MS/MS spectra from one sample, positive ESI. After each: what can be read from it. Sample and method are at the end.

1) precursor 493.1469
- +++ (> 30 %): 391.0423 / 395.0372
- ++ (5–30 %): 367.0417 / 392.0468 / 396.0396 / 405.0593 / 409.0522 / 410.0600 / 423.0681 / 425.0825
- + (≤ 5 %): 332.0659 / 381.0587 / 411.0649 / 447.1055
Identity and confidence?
No confident match or formula. It comes off at 350 s.

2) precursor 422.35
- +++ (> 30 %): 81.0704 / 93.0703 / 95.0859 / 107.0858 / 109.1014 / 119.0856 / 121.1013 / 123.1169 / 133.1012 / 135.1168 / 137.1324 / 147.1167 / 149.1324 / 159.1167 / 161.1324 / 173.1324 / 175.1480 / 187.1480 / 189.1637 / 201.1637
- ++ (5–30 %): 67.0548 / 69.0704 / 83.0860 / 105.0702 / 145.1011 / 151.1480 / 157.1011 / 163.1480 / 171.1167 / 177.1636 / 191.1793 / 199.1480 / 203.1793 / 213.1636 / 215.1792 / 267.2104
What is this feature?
Low-mass fragments fit 171.1167 C13H15+, 163.1480 C12H19+, 157.1011 C12H13+, 151.1480 C11H19+, 137.1324 C10H17+, 119.0856 C9H11+, 109.1014 C8H13+, 107.0858 C8H11+, 105.0702 C8H9+, 95.0859 C7H11+, 93.0703 C7H9+, 83.0860 C6H11+, 81.0704 C6H9+, 69.0704 C5H9+, 67.0548 C5H7+. It comes off at 351 s.

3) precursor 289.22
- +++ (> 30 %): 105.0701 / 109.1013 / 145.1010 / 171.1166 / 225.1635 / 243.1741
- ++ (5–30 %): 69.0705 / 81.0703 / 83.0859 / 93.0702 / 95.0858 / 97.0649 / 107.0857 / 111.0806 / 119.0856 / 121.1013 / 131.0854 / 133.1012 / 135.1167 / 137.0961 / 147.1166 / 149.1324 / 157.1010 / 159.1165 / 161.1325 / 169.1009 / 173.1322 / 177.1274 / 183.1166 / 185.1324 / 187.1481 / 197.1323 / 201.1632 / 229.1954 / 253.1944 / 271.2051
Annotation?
Low-mass fragments fit 83.0859 C6H11+, 81.0703 C6H9+, 69.0705 C5H9+. It comes off at 352 s.

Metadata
Organism: Euphorbiaceae
Mass spectrometer: Q-Exactive Plus
Preparation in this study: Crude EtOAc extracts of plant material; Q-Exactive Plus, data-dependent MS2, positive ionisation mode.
Setting: New Caledonia
Method: Q-Exactive Plus, ddMS2, positive mode
Material: plant crude extract
Extract: ethyl acetate
Dataset: New Caledonian Euphorbiaceae part1
Repository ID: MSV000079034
